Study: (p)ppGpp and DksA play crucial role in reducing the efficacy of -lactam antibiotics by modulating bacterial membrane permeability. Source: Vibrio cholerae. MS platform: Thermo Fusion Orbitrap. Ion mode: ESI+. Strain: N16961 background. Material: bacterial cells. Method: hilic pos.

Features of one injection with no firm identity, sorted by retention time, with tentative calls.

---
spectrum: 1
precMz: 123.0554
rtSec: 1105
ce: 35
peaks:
  - [58.0521, 12]
  - [78.1131, 12]
  - [80.0498, 63, "C5H6N+ (HNCO lost)"]
  - [94.8983, 14]
  - [96.0447, 26, "C5H6NO+ (HCN lost)"]
  - [108.0681, 15]
  - [123.0557, 100, "C6H7N2O+ (precursor)"]
Result: [M+H]+ of C6H6N2O; best candidate, uncertain: Nicotinamide, NC(=O)c1cccnc1. Estimated probability 0.61.
Possible structures for C6H6N2O [M+H]+ (probability): 0.61 Nicotinamide, NC(=O)c1cccnc1; 0.29 Isonicotinamide, NC(=O)c1ccncc1; 0.10 none of these

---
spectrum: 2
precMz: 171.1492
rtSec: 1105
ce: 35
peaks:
  - [55.0544, 19, "C4H7+"]
  - [69.0701, 20, "C5H9+"]
  - [72.0448, 100, "C3H6NO+ (C6H13N lost)"]
  - [86.9910, 17]
  - [89.0713, 35, "C3H9N2O+ (C6H10 lost)"]
  - [94.9299, 26]
  - [96.9220, 18]
  - [112.8735, 14]
  - [112.8959, 17]
  - [144.9343, 16]
  - [171.1497, 39, "C9H19N2O+ (precursor)"]
Result: [M+H]+ of C9H18N2O; best candidate, uncertain: 3-Cyclohexyl-1,1-dimethylurea, CN(C)C(=O)NC1CCCCC1. Estimated probability 0.58.
Possible structures for C9H18N2O [M+H]+ (probability): 0.58 3-Cyclohexyl-1,1-dimethylurea, CN(C)C(=O)NC1CCCCC1; 0.05 N,N,4,4,6-pentamethyl-5,6-dihydro-1,3-oxazin-2-amine, CC1CC(C)(C)N=C(N(C)C)O1; 0.37 none of these

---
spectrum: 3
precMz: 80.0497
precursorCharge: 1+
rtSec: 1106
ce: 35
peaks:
  - [53.0389, 8, "C4H5+ (HCN lost)"]
  - [53.0678, 1]
  - [56.9440, 1]
  - [63.9980, 3]
  - [64.9803, 1]
  - [65.9175, 1]
  - [66.9413, 1]
  - [80.0499, 100, "C5H6N+ (precursor)"]
Result: Ion formula C5H6N+; adduct and structure open. A better scan would help confirm this. Estimated probability 0.98.
